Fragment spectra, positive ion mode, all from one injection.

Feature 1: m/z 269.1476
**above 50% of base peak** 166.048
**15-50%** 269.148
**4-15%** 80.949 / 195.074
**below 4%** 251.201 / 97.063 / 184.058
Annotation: Tentative formulas, best first: C11H22N2NaO4+ 0.09. RT 20.8 min.

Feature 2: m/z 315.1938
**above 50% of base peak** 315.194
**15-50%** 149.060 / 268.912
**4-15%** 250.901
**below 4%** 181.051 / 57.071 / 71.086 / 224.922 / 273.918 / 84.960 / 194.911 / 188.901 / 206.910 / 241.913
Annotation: Likely formula C18H28O3 ([M+Na]+, ion C18H28NaO3+). Another ion of the same compound would help confirm this. RT 26.0 min.

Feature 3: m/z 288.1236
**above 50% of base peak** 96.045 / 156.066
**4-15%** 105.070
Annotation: [M+H]+ of C16H17NO4, probably Pipermethystine, CC(=O)OC1C=CC(=O)N(C(=O)CCc2ccccc2)C1. Class: Pyridines and derivatives. RT 25.8 min.
Chance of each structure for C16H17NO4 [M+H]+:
  Pipermethystine, CC(=O)OC1C=CC(=O)N(C(=O)CCc2ccccc2)C1: 79%
  something else: 21%

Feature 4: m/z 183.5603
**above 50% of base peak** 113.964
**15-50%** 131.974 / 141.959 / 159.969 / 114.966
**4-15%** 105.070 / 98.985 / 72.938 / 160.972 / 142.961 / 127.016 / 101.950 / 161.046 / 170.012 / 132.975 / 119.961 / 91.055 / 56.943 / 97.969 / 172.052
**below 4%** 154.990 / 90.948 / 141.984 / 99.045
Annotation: Reads as inorganic or metal-containing ion. RT 20.8 min.

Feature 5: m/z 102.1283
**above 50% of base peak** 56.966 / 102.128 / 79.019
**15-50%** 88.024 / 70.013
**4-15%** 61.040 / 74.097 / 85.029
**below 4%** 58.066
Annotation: Tentative composition C6H16N+. The call may need more than this one scan. Some main peaks are unassigned, so the spectrum may be mixed. RT 24.3 min.

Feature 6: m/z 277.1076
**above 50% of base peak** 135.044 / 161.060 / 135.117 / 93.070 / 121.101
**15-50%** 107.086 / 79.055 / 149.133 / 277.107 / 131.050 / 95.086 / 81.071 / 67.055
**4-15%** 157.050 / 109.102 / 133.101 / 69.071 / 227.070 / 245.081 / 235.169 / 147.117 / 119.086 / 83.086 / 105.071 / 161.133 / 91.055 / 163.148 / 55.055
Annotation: Neutral losses: C6H10O4 to 131.050. [M+H]+ of C15H16O5; best candidate, uncertain: 7,8-dihydromethysticin, COC1=CC(=O)OC(CCc2ccc3c(c2)OCO3)C1. RT 27.2 min.
Chance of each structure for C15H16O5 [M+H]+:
  7,8-dihydromethysticin, COC1=CC(=O)OC(CCc2ccc3c(c2)OCO3)C1: 65%
  something else: 35%

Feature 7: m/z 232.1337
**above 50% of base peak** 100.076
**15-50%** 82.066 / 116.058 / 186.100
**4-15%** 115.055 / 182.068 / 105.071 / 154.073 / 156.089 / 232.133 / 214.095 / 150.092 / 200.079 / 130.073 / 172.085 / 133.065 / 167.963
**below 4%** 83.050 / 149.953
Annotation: Likely formula C14H17NO2 ([M+H]+, ion C14H18NO2+). RT 21.3 min.

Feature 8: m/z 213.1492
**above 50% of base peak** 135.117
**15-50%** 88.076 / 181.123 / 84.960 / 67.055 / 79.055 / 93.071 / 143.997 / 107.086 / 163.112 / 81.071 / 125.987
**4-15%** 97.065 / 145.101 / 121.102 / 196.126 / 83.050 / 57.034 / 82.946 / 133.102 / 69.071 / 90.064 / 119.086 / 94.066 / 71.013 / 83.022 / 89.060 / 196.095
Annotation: Neutral losses: CH4O to 181.123. Likely formula C12H20O3 ([M+H]+, ion C12H21O3+). RT 29.0 min.

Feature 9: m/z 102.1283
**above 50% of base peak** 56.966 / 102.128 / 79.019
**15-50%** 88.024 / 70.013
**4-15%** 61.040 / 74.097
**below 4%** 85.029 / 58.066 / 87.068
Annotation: Tentative composition C6H16N+. The call may need more than this one scan. Some main peaks are unassigned, so the spectrum may be mixed. RT 24.9 min.

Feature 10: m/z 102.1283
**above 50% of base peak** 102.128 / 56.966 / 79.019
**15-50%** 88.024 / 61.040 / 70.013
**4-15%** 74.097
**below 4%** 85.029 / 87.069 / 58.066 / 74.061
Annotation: Neutral losses: C2H4 to 74.097. Tentative composition C6H16N+. This scan alone may not settle the call. Some main peaks are unassigned, so the spectrum may be mixed. RT 26.4 min.

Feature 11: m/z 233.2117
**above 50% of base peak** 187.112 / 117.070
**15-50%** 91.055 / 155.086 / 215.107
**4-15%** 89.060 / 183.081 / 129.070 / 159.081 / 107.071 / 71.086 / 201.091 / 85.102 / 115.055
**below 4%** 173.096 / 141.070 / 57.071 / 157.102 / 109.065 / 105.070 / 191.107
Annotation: Tentative composition C13H29O3+. The call may need more than this one scan. RT 25.7 min.

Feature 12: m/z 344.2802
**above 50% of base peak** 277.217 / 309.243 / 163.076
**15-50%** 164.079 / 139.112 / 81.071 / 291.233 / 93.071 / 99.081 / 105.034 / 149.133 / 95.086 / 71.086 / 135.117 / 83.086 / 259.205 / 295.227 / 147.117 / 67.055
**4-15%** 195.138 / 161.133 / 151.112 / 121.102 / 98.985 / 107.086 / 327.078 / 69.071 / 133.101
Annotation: Neutral losses: H2O + NH3 to 309.243. Likely formula C19H34O4 ([M+NH4]+, ion C19H38NO4+). RT 30.0 min.

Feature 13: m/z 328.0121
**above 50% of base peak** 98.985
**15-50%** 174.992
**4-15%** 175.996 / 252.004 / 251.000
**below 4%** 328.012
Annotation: Tentative composition C9H19Cl3O4P+. The selected precursor is its M+1 isotope peak. RT 22.4 min.

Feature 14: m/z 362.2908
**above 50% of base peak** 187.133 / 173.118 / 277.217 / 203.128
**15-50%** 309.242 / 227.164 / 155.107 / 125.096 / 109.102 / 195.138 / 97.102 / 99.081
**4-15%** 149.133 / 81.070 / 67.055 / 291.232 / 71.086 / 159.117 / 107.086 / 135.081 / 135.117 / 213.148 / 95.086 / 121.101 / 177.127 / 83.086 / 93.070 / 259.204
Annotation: Likely formula C19H36O5 ([M+NH4]+, ion C19H40NO5+). Class: Fatty Acyls. RT 22.1 min.

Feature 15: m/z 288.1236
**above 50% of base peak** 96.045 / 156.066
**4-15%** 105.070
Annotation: [M+H]+ of C16H17NO4, probably Pipermethystine, CC(=O)OC1C=CC(=O)N(C(=O)CCc2ccccc2)C1. RT 26.8 min.
Chance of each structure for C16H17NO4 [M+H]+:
  Pipermethystine, CC(=O)OC1C=CC(=O)N(C(=O)CCc2ccccc2)C1: 79%
  something else: 21%

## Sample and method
Organism: Piper methysticum
Instrument: Q Exactive
Strain: Honokane
Material: leaf
Dataset: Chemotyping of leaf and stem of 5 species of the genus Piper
